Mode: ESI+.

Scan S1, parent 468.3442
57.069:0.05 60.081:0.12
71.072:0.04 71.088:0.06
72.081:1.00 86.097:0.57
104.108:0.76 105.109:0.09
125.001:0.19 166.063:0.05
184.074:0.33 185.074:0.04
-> Probably LPC O-15:0, C23H50NO6P, as [M+H]+. tR 205 s.
Peak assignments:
  m/z 166.063 C5H13NO3P+
  m/z 125.001 C2H6O4P+
  m/z 104.108 C5H14NO+
  m/z 86.097 C5H12N+
  m/z 72.081 C4H10N+
  m/z 60.081 C3H10N+
  m/z 57.069 C4H9+

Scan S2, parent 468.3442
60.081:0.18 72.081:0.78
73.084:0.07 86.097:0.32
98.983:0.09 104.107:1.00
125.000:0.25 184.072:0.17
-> Probably LPC O-15:0, C23H50NO6P, as [M+H]+. tR 201 s.
Peak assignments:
  m/z 184.072 C5H15NO4P+
  m/z 125.000 C2H6O4P+
  m/z 104.107 C5H14NO+
  m/z 86.097 C5H12N+
  m/z 72.081 C4H10N+
  m/z 60.081 C3H10N+

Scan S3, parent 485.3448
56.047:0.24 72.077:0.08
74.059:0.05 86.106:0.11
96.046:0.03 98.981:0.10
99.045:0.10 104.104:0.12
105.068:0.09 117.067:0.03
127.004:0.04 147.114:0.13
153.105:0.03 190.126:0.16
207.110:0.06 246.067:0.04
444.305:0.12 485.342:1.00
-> Ion formula probably C27H49O7+. Another ion of the same compound would help confirm this. tR 207 s.

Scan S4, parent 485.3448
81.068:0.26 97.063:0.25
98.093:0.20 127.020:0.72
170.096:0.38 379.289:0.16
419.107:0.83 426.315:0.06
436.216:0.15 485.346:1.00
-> Ion formula C25H50NaO7+; adduct and structure open. Another ion of the same compound would help confirm this. Some main peaks are unassigned, so the spectrum may be mixed. tR 207 s.

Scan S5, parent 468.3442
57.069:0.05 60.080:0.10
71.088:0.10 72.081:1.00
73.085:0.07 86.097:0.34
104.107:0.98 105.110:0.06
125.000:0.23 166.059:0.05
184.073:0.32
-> Probably LPC O-15:0, C23H50NO6P, as [M+H]+. tR 203 s.
Peak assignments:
  m/z 184.073 C5H15NO4P+
  m/z 125.000 C2H6O4P+
  m/z 104.107 C5H14NO+
  m/z 86.097 C5H12N+
  m/z 72.081 C4H10N+
  m/z 60.080 C3H10N+
  m/z 57.069 C4H9+

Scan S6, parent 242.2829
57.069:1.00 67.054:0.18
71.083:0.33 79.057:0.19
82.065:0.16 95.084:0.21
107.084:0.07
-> Ion formula C16H36N+; adduct and structure open. tR 202 s.

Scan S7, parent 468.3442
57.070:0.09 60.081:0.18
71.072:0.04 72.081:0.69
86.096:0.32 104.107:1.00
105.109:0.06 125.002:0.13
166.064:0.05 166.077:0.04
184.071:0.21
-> Probably LPC O-15:0, C23H50NO6P, as [M+H]+. tR 207 s.
Peak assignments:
  m/z 104.107 C5H14NO+
  m/z 86.096 C5H12N+
  m/z 72.081 C4H10N+
  m/z 60.081 C3H10N+
  m/z 57.070 C4H9+

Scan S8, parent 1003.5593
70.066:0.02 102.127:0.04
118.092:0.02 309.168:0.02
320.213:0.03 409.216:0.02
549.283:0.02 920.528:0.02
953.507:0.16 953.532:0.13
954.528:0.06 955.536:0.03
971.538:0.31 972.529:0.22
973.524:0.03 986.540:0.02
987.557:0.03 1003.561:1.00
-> Neutral losses: CH4O to 971.538. By mass alone: 102.127 C6H16N+, 70.066 C4H8N+. tR 203 s.

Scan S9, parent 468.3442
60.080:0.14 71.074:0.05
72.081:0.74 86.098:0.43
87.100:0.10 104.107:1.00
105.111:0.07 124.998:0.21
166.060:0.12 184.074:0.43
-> Probably LPC O-15:0, C23H50NO6P, as [M+H]+. tR 200 s.
Peak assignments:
  m/z 184.074 C5H15NO4P+
  m/z 124.998 C2H6O4P+
  m/z 104.107 C5H14NO+
  m/z 86.098 C5H12N+
  m/z 72.081 C4H10N+
  m/z 60.080 C3H10N+

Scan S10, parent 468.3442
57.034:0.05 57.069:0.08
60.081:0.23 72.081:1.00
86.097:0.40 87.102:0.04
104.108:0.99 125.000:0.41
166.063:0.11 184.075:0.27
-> Probably LPC O-15:0, C23H50NO6P, as [M+H]+. tR 206 s.
Peak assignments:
  m/z 166.063 C5H13NO3P+
  m/z 125.000 C2H6O4P+
  m/z 104.108 C5H14NO+
  m/z 86.097 C5H12N+
  m/z 72.081 C4H10N+
  m/z 60.081 C3H10N+
  m/z 57.069 C4H9+
  m/z 57.034 C3H5O+

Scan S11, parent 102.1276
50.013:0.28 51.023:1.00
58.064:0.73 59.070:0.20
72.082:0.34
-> Ion C6H16N+, likely [M+H]+ of C6H15N; structure open. tR 200 s.

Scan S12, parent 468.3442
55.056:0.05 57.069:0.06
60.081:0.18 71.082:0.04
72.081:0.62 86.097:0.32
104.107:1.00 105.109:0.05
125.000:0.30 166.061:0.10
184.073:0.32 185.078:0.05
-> Probably LPC O-15:0, C23H50NO6P, as [M+H]+. tR 206 s.
Peak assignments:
  m/z 184.073 C5H15NO4P+
  m/z 125.000 C2H6O4P+
  m/z 104.107 C5H14NO+
  m/z 86.097 C5H12N+
  m/z 72.081 C4H10N+
  m/z 60.081 C3H10N+
  m/z 57.069 C4H9+

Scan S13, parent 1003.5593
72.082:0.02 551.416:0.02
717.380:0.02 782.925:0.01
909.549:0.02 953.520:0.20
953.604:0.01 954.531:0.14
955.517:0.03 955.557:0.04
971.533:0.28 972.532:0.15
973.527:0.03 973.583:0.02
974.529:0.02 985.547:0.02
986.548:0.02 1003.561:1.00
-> Neutral losses: CH4O to 971.533, CH4S to 955.557. tR 203 s.

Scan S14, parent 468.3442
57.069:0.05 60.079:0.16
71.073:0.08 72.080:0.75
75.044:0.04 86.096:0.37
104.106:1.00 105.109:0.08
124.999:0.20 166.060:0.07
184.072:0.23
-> Probably LPC O-15:0, C23H50NO6P, as [M+H]+. tR 205 s.
Peak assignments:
  m/z 184.072 C5H15NO4P+
  m/z 124.999 C2H6O4P+
  m/z 104.106 C5H14NO+
  m/z 86.096 C5H12N+
  m/z 75.044 C3H7O2+
  m/z 72.080 C4H10N+
  m/z 57.069 C4H9+

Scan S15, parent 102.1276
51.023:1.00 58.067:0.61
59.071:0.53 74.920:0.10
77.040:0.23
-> Ion formula C6H16N+; adduct and structure open. This scan alone may not settle the call. Some main peaks are unassigned, so the spectrum may be mixed. tR 200 s.

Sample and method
Species named by the depositors: Marine sponges, algae and tunicates
Study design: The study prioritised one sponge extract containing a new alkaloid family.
Material: marine sponge n-BuOH extract
Extract: n-BuOH partition of EtOH extract
Method: UPLC-QTOF MS/MS, Agilent 6545
Dataset: Marine Specimens Lab
Accession: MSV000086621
